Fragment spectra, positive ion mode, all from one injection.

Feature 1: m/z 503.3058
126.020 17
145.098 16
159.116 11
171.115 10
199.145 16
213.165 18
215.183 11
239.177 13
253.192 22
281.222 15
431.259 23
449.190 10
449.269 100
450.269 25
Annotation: No annotation. Eluted at 4.4 min.

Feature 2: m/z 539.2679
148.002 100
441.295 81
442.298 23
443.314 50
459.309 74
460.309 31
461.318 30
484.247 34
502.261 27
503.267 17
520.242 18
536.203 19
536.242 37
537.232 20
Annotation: C26H44NaO8S+; most likely C26H44O8S as [M+Na]+. No structure assigned. This scan alone may not settle the call. (p = 0.77). Eluted at 4.4 min.
Peak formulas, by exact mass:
- 441.295 C26H42NaO4+ loss of H2O4S
- 443.314 C26H44NaO4+ loss of O4S
- 459.309 C26H44NaO5+ loss of SO3

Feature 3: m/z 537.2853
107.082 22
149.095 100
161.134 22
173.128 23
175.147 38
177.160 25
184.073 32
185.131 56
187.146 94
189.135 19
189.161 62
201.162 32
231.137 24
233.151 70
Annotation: Unassigned. Eluted at 5.0 min.

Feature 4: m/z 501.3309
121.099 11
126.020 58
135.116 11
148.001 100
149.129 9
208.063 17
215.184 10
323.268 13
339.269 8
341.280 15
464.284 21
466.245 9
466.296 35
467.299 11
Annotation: [M+NH4]+ of C26H45NO5S; probably Taurolithocholic acid, CC(CCC(=O)NCCS(=O)(=O)O)C1CCC2C3CCC4CC(O)CCC4(C)C3CCC12C or a near isomer. Likely class: Steroids and steroid derivatives. This scan alone may not settle the call. (p = 0.88). Eluted at 5.3 min.
Possible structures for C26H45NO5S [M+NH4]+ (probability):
- 0.21 Taurolithocholic acid, CC(CCC(=O)NCCS(=O)(=O)O)C1CCC2C3CCC4CC(O)CCC4(C)C3CCC12C
- 0.05 CC(CCC(=O)NCCS(=O)(=O)O)C1CCC2C3C(O)CC4CCCCC4(C)C3CCC12C
- 0.03 CC(CCC(=O)NCCS(=O)(=O)O)C1CCC2C3CCC4CC(O)CCC4(C)C3CC(C)C12
- 0.71 other
Peak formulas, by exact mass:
- 126.020 C2H8NO3S+
- 135.116 C10H15+
- 149.129 C6H17N2O2+
- 208.063 C7H14NO4S+
- 215.184 C13H27S+
- 323.268 C19H35N2O2+
- 341.280 C19H37N2O3+
- 466.296 C26H44NO4S+ loss of H2O + NH3

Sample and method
Source given for the study: animalia
Acquired on: maXis
Preparation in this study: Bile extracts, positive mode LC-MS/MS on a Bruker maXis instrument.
Material: bile
Method: positive mode LC-MS/MS, maXis
Data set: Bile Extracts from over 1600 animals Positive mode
